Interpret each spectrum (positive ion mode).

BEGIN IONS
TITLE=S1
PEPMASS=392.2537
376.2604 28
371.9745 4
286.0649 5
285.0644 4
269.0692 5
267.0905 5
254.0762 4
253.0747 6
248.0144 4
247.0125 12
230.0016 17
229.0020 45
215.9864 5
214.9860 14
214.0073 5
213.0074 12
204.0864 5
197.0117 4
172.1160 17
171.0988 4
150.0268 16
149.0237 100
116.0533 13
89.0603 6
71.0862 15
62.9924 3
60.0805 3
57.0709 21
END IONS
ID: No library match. Formula: undetermined. Low-mass fragments fit 89.0603 C4H9O2+, 71.0862 C5H11+. Retention time: 2677 s.

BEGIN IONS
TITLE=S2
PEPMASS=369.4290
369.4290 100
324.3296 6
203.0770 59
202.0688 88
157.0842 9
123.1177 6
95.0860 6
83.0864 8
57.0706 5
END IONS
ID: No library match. Formula: undetermined. Low-mass fragments fit 123.1177 C9H15+, 95.0860 C7H11+, 83.0864 C6H11+, 57.0706 C4H9+. Retention time: 2663 s.

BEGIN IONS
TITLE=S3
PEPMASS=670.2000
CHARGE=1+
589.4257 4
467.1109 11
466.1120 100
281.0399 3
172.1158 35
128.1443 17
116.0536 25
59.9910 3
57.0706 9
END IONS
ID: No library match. Formula: undetermined. Low-mass fragments fit 128.1443 C8H18N+, 57.0706 C4H9+. Retention time: 2668 s.

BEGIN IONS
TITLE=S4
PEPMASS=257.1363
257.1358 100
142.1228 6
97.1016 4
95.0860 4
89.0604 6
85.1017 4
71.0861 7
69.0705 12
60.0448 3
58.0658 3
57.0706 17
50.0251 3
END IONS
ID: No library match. Formula: undetermined. Low-mass fragments fit 97.1016 C7H13+, 95.0860 C7H11+, 89.0604 C4H9O2+, 85.1017 C6H13+, 71.0861 C5H11+, 69.0705 C5H9+, 60.0448 C2H6NO+, 58.0658 C3H8N+, 57.0706 C4H9+. Often a marker: 89.0604 (polyethylene glycol unit); isomers are possible. Retention time: 2665 s.

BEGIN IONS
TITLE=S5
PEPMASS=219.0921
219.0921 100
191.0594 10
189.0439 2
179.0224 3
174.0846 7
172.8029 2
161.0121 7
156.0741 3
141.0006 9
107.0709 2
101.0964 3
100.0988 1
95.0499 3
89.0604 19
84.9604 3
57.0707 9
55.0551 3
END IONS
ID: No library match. Formula: undetermined. Low-mass fragments fit 95.0499 C6H7O+, 89.0604 C4H9O2+, 57.0707 C4H9+, 55.0551 C4H7+. Often a marker: 89.0604 (polyethylene glycol unit); isomers are possible. Retention time: 2661 s.

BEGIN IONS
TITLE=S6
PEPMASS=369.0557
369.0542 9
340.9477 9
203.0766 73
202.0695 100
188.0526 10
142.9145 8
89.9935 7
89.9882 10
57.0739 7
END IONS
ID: Ion C19H17N2S3+, likely [M+H]+ of C19H16N2S3; structure open. Likely class: Benzothiazoles. Retention time: 2666 s.
Peaks:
- 202.0695 C12H12NS+
- 203.0766 C12H13NS+•
- 369.0542 precursor

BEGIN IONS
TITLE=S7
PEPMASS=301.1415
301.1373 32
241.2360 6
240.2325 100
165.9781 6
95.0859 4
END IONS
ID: Composition C16H22NaO4+; not identified further. This ion alone may not settle the call. Retention time: 2660 s.

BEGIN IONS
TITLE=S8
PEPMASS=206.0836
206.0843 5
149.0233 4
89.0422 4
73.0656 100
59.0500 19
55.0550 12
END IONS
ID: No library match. Formula: undetermined. Low-mass fragments fit 73.0656 C4H9O+, 59.0500 C3H7O+, 55.0550 C4H7+. Retention time: 2672 s.

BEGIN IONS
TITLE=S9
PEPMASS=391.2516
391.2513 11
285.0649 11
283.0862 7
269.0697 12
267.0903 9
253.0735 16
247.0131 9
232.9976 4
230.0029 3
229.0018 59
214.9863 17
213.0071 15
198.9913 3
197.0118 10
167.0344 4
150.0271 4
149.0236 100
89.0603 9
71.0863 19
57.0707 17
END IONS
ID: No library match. Formula: undetermined. Low-mass fragments fit 89.0603 C4H9O2+, 71.0863 C5H11+, 57.0707 C4H9+. Retention time: 2673 s.

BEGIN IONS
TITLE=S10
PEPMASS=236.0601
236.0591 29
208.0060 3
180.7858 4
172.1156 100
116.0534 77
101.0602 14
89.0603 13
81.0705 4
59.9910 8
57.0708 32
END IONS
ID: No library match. Formula: undetermined. Low-mass fragments fit 101.0602 C5H9O2+, 89.0603 C4H9O2+, 57.0708 C4H9+. Retention time: 2670 s.

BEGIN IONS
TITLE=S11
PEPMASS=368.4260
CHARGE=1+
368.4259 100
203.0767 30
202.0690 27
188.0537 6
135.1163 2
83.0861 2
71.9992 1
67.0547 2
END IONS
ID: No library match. Formula: undetermined. Low-mass fragments fit 83.0861 C6H11+, 67.0547 C5H7+. Retention time: 2670 s.

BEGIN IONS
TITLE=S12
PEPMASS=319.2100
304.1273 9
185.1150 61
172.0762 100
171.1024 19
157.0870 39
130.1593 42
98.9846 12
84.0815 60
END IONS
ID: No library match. Formula: undetermined. Low-mass fragments fit 130.1593 C8H20N+, 84.0815 C5H10N+. Often a marker: 84.0815 (lysine or pipecolate immonium); isomers are possible. Retention time: 2674 s.

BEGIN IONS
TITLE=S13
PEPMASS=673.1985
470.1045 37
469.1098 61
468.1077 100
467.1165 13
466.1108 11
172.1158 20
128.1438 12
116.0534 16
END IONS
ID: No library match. Formula: undetermined. Low-mass fragments fit 128.1438 C8H18N+. Retention time: 2672 s.

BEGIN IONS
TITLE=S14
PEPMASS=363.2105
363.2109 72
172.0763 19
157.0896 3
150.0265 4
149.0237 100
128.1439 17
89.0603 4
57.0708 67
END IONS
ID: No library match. Formula: undetermined. Low-mass fragments fit 128.1439 C8H18N+, 57.0708 C4H9+. Retention time: 2658 s.

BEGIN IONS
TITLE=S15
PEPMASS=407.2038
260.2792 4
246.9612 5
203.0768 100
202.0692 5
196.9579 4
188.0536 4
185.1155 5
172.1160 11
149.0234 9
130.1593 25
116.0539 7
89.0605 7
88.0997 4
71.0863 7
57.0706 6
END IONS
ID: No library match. Formula: undetermined. Low-mass fragments fit 130.1593 C8H20N+, 89.0605 C4H9O2+, 71.0863 C5H11+, 57.0706 C4H9+. Retention time: 2675 s.

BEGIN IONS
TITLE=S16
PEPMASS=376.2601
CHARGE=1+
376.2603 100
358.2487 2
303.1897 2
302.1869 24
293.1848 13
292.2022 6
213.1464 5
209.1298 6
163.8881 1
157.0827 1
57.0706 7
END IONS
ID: Likely CC(C)(C)C(=O)Nc1cc(NC(=O)C(C)(C)C)cc(NC(=O)C(C)(C)C)c1 (C21H33N3O3, [M+H]+). Likely class: Benzene and substituted derivatives. Retention time: 2658 s.
Peaks:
- 57.0706 C4H9+ (*C(C)(C)C)
- 209.1298 C11H17N2O2+
- 302.1869 C17H24N3O2+ (loss of C4H10O)
- 376.2603 precursor
Structure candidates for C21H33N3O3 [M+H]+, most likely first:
- CC(C)(C)C(=O)Nc1cc(NC(=O)C(C)(C)C)cc(NC(=O)C(C)(C)C)c1 0.76
- other 0.24

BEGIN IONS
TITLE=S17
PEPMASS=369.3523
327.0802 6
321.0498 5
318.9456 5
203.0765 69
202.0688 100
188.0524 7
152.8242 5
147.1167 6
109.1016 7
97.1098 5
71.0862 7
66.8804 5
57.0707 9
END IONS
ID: Ion formula probably C27H45+. This spectrum alone may not be enough to confirm it. Retention time: 2659 s.

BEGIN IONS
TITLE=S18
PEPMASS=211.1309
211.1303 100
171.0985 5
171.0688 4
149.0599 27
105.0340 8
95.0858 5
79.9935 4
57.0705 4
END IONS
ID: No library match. Formula: undetermined. Low-mass fragments fit 57.0705 C4H9+. Retention time: 2680 s.

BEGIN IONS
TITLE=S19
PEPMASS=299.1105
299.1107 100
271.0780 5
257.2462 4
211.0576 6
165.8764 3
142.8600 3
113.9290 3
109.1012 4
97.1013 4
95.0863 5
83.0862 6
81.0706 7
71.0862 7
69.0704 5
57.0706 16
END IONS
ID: Ion formula probably C12H20NaO7+. This spectrum alone may not be enough to confirm it. Retention time: 2673 s.
Peaks:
- 57.0706 C4H9+
- 69.0704 C5H9+
- 71.0862 C5H11+
- 81.0706 C6H9+
- 83.0862 C6H11+
- 95.0863 C7H11+
- 97.1013 C7H13+
- 109.1012 C8H13+
- 299.1107 precursor
Structure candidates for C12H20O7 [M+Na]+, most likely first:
- Triethyl citrate, CCOC(=O)CC(O)(CC(=O)OCC)C(=O)OCC 0.35
- other 0.65

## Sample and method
Source given for the study: environmental samples
Run details: method: amino acid targeted analysis; material: fracking fluid
Study: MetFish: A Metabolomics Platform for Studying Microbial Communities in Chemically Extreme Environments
